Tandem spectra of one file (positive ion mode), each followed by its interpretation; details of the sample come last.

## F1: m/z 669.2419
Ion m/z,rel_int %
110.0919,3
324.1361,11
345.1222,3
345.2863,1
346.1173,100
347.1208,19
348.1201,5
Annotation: Likely Gliclazide, Cc1ccc(S(=O)(=O)NC(=O)NN2CC3CCCC3C2)cc1 (C15H21N3O3S, [2M+Na]+). This ion alone may not settle the call. (p = 0.74). tR 8.4 min.

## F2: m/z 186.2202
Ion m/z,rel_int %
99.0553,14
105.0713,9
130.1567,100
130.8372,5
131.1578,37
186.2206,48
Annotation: Ion formula probably C12H28N+. This scan alone may not settle the call. Much of the strong signal is not assigned to this ion. tR 7.8 min.

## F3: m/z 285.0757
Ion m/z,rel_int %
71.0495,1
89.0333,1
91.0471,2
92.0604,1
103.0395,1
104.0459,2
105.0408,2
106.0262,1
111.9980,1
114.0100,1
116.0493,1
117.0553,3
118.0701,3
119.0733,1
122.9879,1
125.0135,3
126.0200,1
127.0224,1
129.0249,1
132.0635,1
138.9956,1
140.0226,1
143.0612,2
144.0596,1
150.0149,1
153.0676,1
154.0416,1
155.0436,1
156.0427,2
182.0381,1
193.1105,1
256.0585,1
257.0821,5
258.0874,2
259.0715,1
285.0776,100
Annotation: Ion formula probably C16H14ClN2O+. tR 8.4 min.

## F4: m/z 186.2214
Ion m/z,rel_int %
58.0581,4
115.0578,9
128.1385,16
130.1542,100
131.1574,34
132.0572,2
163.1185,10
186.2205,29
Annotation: Composition C12H28N+; not identified further. This scan alone may not settle the call. Much of the strong signal is not assigned to this ion. tR 7.5 min.

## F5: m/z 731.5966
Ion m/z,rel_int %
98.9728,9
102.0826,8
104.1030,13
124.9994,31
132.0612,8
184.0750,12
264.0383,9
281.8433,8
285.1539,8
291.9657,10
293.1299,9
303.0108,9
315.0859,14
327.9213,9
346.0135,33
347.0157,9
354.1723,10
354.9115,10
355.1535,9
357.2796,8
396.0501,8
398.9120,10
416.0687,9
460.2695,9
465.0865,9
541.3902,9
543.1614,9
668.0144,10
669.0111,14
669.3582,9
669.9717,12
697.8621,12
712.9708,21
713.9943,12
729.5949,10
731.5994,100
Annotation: Ion formula probably C41H84N2O6P+. This scan alone may not settle the call. tR 8.1 min.

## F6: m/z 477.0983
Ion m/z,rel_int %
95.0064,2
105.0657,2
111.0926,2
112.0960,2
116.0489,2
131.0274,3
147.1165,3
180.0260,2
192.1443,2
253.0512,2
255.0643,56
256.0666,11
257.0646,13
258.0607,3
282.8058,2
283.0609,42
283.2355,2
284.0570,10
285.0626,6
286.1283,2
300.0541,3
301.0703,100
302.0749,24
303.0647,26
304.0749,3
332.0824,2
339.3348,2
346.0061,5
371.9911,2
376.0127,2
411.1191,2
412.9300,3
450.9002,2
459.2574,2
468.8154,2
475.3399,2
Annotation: Tentatively CN1C(=O)C(OC2OC(C(=O)O)C(O)C(O)C2O)N=C(c2ccccc2)c2cc(Cl)ccc21 or a related isomer (C22H21ClN2O8, [M+H]+). Class: Organooxygen compounds. (p = 0.70). tR 7.3 min.
Chance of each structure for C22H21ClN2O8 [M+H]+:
- CN1C(=O)C(OC2OC(C(=O)O)C(O)C(O)C2O)N=C(c2ccccc2)c2cc(Cl)ccc21 0.70
- not listed 0.30
Peak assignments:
- 257.0646 C11H13O7+
- 255.0643 C15H11O4+

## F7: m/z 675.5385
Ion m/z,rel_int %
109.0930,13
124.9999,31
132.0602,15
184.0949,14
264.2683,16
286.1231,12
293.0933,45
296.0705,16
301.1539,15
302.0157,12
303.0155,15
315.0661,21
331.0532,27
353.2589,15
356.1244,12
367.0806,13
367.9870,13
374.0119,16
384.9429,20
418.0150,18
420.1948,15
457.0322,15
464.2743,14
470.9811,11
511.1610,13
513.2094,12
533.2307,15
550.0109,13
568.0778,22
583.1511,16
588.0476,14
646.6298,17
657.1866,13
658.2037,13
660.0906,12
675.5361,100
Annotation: Ion formula probably C37H76N2O6P+. tR 8.1 min.

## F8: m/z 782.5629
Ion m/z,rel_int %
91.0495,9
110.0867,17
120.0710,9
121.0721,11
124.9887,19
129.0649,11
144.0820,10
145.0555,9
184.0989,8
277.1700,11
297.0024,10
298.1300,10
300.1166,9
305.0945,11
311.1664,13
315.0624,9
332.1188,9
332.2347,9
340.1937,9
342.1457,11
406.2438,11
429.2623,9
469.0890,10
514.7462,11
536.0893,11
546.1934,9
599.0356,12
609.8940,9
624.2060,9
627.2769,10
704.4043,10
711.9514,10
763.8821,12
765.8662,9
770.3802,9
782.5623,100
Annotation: Ion formula probably C44H81NO8P+. tR 7.7 min.

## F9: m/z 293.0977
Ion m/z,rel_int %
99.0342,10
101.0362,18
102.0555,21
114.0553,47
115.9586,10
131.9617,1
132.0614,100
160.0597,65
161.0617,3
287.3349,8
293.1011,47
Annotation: Ion formula probably C10H17N2O8+. Class: Carboxylic acids and derivatives. This scan alone may not settle the call. (p = 0.89). tR 7.5 min.
Peak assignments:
- 160.0597 C6H10NO4+
- 114.0553 C5H8NO2+
- 102.0555 C4H8NO2+

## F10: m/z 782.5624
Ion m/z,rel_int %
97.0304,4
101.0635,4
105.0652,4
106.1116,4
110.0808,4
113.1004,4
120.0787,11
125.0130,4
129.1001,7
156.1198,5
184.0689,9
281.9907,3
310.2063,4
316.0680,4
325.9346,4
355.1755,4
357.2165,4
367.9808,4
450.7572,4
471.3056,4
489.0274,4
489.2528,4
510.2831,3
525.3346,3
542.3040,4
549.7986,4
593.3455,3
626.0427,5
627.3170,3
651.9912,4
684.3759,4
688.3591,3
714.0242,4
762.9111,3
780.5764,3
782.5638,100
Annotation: Ion formula probably C44H81NO8P+. This scan alone may not settle the call. tR 8.0 min.

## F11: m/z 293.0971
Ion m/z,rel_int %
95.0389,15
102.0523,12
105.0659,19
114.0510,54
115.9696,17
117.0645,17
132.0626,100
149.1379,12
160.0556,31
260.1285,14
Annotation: Composition C10H17N2O8+; not identified further. This scan alone may not settle the call. tR 8.0 min.

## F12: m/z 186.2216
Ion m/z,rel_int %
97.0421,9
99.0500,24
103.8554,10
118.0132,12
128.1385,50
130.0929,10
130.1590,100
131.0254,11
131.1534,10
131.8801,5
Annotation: Ion formula probably C12H28N+. This scan alone may not settle the call. tR 7.6 min.

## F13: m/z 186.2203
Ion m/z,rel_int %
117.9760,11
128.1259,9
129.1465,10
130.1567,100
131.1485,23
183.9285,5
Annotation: Ion formula probably C12H28N+. This scan alone may not settle the call. Much of the strong signal is not assigned to this ion. tR 7.9 min.

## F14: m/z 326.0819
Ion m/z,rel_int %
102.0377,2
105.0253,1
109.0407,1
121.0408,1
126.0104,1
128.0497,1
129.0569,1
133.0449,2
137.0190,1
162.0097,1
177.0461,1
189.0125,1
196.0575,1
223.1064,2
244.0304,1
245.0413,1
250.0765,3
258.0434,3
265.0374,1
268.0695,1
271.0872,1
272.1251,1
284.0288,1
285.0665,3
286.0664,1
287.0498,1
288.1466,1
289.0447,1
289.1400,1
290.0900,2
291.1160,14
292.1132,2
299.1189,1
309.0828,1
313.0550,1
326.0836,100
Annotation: [M+H]+ of C18H13ClFN3; best candidate, uncertain: Midazolam, Cc1ncc2n1-c1ccc(Cl)cc1C(c1ccccc1F)=NC2. Class: Benzodiazepines. (p = 0.62). tR 7.3 min.
Chance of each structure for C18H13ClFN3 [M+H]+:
- Midazolam, Cc1ncc2n1-c1ccc(Cl)cc1C(c1ccccc1F)=NC2 0.62
- not listed 0.38
Peak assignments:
- 326.0836 C18H14ClFN3+ precursor
- 291.1160 C18H14FN3+•
- 244.0304 C14H8ClFN+
- 177.0461 C11H10Cl+
- 162.0097 C9H5ClN+
- 133.0449 C9H6F+
- 128.0497 C9H6N+
- 126.0104 C6H5ClN+

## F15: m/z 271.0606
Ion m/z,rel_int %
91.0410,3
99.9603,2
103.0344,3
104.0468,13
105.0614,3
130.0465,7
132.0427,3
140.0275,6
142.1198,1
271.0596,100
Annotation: Ion formula probably C15H12ClN2O+. tR 8.1 min.

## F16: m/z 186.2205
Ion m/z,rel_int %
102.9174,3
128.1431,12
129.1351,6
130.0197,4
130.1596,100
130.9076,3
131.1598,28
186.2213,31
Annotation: Ion formula probably C12H28N+. Class: Organonitrogen compounds. This scan alone may not settle the call. (p = 0.90). tR 7.3 min.
Peak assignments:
- 186.2213 C12H28N+ precursor
- 130.1596 C8H20N+
- 128.1431 C8H18N+

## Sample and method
Source: Homo sapiens
MS platform: micrOTOF-Q II
Study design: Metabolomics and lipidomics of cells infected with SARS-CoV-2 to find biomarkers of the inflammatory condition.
Method: HPLC-MS, micrOTOF-Q II
Project: Study on the metabolomics and lipidomics approach of cells infected by SARS-CoV-2 virus (Brazil)
